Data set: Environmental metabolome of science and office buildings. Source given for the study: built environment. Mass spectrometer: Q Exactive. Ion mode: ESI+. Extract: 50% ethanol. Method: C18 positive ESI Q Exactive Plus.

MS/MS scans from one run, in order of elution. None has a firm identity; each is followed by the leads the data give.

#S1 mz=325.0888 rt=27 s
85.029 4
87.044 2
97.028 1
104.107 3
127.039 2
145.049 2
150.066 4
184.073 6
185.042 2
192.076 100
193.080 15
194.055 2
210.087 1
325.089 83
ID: Composition C13H18NaO8+; not identified further. Another ion of the same compound would help confirm this.

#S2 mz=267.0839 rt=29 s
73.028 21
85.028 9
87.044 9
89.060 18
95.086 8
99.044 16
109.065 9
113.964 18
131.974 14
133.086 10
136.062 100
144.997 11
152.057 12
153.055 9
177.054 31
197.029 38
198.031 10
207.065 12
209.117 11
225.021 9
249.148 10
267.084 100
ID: Small ions: 153.055 C8H9O3+, 136.062 C5H6N5+, 133.086 C6H13O3+, 109.065 C7H9O+, 99.044 C5H7O2+, 95.086 C7H11+, 89.060 C4H9O2+, 87.044 C4H7O2+, 85.028 C4H5O2+, 73.028 C3H5O2+.

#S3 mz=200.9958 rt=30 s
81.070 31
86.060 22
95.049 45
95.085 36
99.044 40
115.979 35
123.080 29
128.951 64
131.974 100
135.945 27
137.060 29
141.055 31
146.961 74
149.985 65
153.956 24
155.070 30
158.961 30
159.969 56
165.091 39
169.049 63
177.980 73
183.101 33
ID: Reads as iron adduct ion (FeC5H9N2O3+). Estimated probability 0.95.
